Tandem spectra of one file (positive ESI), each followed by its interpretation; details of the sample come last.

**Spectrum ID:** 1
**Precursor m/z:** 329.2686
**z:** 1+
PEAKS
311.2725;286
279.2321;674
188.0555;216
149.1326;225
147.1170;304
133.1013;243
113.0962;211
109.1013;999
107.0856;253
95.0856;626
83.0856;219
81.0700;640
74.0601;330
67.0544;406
A weak lead: FA 19:1;O2, C19H36O4, [M+H]+. (p = 0.52). Observed at 6.5 min.
Peak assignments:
  279.2321 = C18H31O2+ loss of CH6O2
  149.1326 = C11H17+
  147.1170 = C11H15+
  133.1013 = C10H13+
  113.0962 = C7H13O+
  109.1013 = C8H13+
  107.0856 = C8H11+
  95.0856 = C7H11+
  83.0856 = C6H11+
  81.0700 = C6H9+
  67.0544 = C5H7+

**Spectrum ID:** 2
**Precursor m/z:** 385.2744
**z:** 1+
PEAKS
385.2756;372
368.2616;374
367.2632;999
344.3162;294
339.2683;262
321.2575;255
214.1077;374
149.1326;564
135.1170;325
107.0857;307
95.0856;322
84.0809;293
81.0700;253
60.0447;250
Precursor loses H2O to 367.2632, CH2O2 to 339.2683, CH2O2 + H2O to 321.2575. Fragments with one fitting formula: 149.1326 C11H17+, 135.1170 C10H15+, 107.0857 C8H11+, 95.0856 C7H11+, 84.0809 C5H10N+, 81.0700 C6H9+, 60.0447 C2H6NO+. Often a marker: 84.0809 (lysine or pipecolate immonium); isomers are possible. Formula: undetermined. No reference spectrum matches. Observed at 6.5 min.

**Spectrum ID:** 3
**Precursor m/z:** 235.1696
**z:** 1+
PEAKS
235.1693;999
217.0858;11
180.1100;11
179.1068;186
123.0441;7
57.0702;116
Likely 3,5-Ditert-butyl-4-hydroxybenzaldehyde, CC(C)(C)c1cc(C=O)cc(C(C)(C)C)c1O (C15H22O2, [M+H]+). (p = 0.88). Observed at 6.5 min.
Peak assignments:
  235.1693 = precursor
  179.1068 = C11H15O2+ (piece *c1cc(C=O)cc(C(C)(C)C)c1O)
  123.0441 = C7H7O2+
  57.0702 = C4H9+ (piece *C(C)(C)C)
Candidates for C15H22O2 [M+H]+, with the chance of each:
  3,5-Ditert-butyl-4-hydroxybenzaldehyde, CC(C)(C)c1cc(C=O)cc(C(C)(C)C)c1O (0.88)
  3,5-Di-tert-butylsalicylaldehyde, CC(C)(C)c1cc(C=O)c(O)c(C(C)(C)C)c1 (0.06)
  other (0.06)

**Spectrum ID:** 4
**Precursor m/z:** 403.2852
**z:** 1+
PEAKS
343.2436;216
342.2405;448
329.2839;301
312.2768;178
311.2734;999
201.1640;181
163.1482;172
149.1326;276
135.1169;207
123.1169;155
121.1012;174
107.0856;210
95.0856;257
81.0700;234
C25H39O4+; most likely C25H38O4 as [M+H]+. No structure assigned. (p = 0.81). Observed at 6.5 min.
Peak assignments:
  329.2839 = C23H37O+ loss of C2H2O3
  311.2734 = C23H35+ loss of C2H4O4
  201.1640 = C15H21+
  163.1482 = C12H19+
  149.1326 = C11H17+
  135.1169 = C10H15+
  123.1169 = C9H15+
  107.0856 = C8H11+
  95.0856 = C7H11+
  81.0700 = C6H9+

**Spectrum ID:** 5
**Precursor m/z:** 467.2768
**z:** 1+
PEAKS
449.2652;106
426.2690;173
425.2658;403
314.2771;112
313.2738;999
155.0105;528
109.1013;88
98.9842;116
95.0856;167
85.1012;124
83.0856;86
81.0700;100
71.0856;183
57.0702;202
Tentative composition C22H44O8P+. (p = 0.68). Observed at 6.5 min.
Peak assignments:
  449.2652 = C22H42O7P+ loss of H2O
  425.2658 = C20H42O7P+ loss of C2H2O
  313.2738 = C19H37O3+
  155.0105 = C3H8O5P+
  109.1013 = C8H13+
  98.9842 = H4O4P+
  95.0856 = C7H11+
  85.1012 = C6H13+
  83.0856 = C6H11+
  81.0700 = C6H9+
  71.0856 = C5H11+
  57.0702 = C4H9+

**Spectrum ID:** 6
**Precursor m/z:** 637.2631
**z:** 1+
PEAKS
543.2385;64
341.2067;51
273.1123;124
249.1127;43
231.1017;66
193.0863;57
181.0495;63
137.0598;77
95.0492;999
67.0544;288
Fragments with one fitting formula: 137.0598 C8H9O2+, 95.0492 C6H7O+, 67.0544 C5H7+. Formula: undetermined. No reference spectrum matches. Observed at 6.5 min.

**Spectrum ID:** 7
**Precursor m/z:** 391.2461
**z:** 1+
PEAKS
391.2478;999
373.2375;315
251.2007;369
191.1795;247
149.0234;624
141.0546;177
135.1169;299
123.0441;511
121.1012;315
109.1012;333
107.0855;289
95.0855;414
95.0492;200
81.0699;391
C23H35O5+; most likely C23H34O5 as [M+H]+. No structure assigned. Likely class: Prenol lipids. (p = 0.89). Observed at 6.5 min.
Peak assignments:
  391.2478 = precursor
  373.2375 = C23H33O4+ loss of H2O
  251.2007 = C16H27O2+
  191.1795 = C14H23+
  149.0234 = C8H5O3+
  141.0546 = C7H9O3+
  135.1169 = C10H15+
  123.0441 = C7H7O2+
  109.1012 = C8H13+
  107.0855 = C8H11+
  95.0855 = C7H11+
  95.0492 = C6H7O+
  81.0699 = C6H9+

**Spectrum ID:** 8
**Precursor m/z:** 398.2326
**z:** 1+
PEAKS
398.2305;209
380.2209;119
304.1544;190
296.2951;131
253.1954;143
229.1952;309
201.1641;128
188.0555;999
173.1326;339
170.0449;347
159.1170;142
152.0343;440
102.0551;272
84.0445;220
C24H32NO4+; most likely C24H31NO4 as [M+H]+. No structure assigned. Likely class: Pyrrolines. (p = 0.93). Observed at 6.5 min.
Peak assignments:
  398.2305 = precursor
  304.1544 = C17H22NO4+ loss of C7H10
  253.1954 = C19H25+
  229.1952 = C17H25+
  201.1641 = C15H21+
  173.1326 = C13H17+
  170.0449 = C7H8NO4+
  159.1170 = C12H15+
  152.0343 = C7H6NO3+
  102.0551 = C4H8NO2+
  84.0445 = C4H6NO+
Candidates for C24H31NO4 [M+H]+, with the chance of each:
  Altercrasin E, CC=CC1C=C2C=CC3CC(C)CCC3C2(C)C(=O)C12C(=O)NC(C(C)O)C2=O (0.15)
  CC=CC=CC1C=CC2CC(C)C=CC2C1(C)C(O)=C1C(=O)NC(C(C)O)C1=O (in silico) (0.10)
  other (0.75)

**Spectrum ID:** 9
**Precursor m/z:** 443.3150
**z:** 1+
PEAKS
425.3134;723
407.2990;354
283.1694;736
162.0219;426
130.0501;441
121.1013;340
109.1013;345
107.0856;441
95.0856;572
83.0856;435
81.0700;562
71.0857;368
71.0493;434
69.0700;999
C28H43O4+; most likely C28H42O4 as [M+H]+. No structure assigned. A better scan would help confirm this. (p = 0.73). Observed at 6.5 min.
Peak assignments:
  283.1694 = C19H23O2+
  109.1013 = C8H13+
  107.0856 = C8H11+
  95.0856 = C7H11+
  83.0856 = C6H11+
  81.0700 = C6H9+
  71.0857 = C5H11+
  71.0493 = C4H7O+
  69.0700 = C5H9+

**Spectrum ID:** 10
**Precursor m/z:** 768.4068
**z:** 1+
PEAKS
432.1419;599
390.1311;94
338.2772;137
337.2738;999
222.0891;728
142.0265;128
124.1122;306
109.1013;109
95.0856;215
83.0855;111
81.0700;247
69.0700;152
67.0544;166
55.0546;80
Fragments with one fitting formula: 124.1122 C8H14N+, 109.1013 C8H13+, 95.0856 C7H11+, 83.0855 C6H11+, 81.0700 C6H9+, 69.0700 C5H9+, 67.0544 C5H7+, 55.0546 C4H7+. Formula: undetermined. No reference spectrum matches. Observed at 6.6 min.

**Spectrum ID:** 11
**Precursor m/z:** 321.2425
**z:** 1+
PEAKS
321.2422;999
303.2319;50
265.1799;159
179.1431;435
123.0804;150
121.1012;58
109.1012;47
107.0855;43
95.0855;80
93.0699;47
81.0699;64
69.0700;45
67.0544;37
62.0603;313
A weak lead: FA 20:4;O, C20H32O3, [M+H]+. (p = 0.51). Observed at 6.6 min.
Peak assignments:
  321.2422 = precursor
  303.2319 = C20H31O2+ loss of H2O
  265.1799 = C16H25O3+ loss of C4H8
  179.1431 = C12H19O+
  123.0804 = C8H11O+
  109.1012 = C8H13+
  107.0855 = C8H11+
  95.0855 = C7H11+
  93.0699 = C7H9+
  81.0699 = C6H9+
  69.0700 = C5H9+
  67.0544 = C5H7+

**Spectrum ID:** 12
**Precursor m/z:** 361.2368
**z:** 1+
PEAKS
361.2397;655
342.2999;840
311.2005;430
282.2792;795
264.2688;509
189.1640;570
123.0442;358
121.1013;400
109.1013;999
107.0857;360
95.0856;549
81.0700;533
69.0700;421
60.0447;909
C22H33O4+; most likely C22H32O4 as [M+H]+. No structure assigned. (p = 0.81). Observed at 6.6 min.
Peak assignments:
  361.2397 = precursor
  311.2005 = C21H27O2+ loss of CH6O2
  189.1640 = C14H21+
  123.0442 = C7H7O2+
  109.1013 = C8H13+
  107.0857 = C8H11+
  95.0856 = C7H11+
  81.0700 = C6H9+
  69.0700 = C5H9+
Candidates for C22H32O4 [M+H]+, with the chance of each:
  Guignardone Y, COC1CC(O)C2=C(CC3C(C(C)=CCC=C(C)C)CCC3(C)O2)C1=O (0.18)
  other (0.82)

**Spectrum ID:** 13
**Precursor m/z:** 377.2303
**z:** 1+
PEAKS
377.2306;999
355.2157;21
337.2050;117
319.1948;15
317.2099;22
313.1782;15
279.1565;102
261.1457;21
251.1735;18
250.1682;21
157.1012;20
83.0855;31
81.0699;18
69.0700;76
C20H34NaO5+; most likely C20H34O5 as [M+Na]+. No structure assigned. A better scan would help confirm this. (p = 0.71). Observed at 6.6 min.
Peak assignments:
  377.2306 = precursor
  317.2099 = C18H30NaO3+ loss of C2H4O2
  279.1565 = C14H24NaO4+ loss of C6H10O
  261.1457 = C14H22NaO3+
  157.1012 = C12H13+
  83.0855 = C6H11+
  81.0699 = C6H9+
  69.0700 = C5H9+

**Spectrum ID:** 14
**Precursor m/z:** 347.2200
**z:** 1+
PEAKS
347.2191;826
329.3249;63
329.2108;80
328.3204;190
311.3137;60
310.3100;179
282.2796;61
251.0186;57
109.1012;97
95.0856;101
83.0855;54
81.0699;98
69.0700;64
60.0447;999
Tentative composition C19H32NaO4+. A better scan would help confirm this. Observed at 6.6 min.

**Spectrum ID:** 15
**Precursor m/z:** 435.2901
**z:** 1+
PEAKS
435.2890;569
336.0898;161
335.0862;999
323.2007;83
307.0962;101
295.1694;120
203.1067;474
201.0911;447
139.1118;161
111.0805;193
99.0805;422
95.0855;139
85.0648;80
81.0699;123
Tentative composition C29H39O3+. Another ion of the same compound would help confirm this. (p = 0.87). Observed at 6.6 min.
Peak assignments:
  435.2890 = precursor
  323.2007 = C22H27O2+
  295.1694 = C20H23O2+
  203.1067 = C13H15O2+
  201.0911 = C13H13O2+
  139.1118 = C9H15O+
  111.0805 = C7H11O+
  99.0805 = C6H11O+
  95.0855 = C7H11+
  85.0648 = C5H9O+
  81.0699 = C6H9+

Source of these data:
Source: Alternaria
Mass spectrometer: Q Exactive
Preparation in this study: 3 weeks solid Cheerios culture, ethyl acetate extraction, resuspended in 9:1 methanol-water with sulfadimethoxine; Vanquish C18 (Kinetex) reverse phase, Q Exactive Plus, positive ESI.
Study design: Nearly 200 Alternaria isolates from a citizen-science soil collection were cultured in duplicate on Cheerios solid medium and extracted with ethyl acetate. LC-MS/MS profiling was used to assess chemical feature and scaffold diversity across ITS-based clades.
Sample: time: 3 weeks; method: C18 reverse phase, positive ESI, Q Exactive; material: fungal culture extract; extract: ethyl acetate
Data set: Chemical and Genetic Fungal Diversity
MassIVE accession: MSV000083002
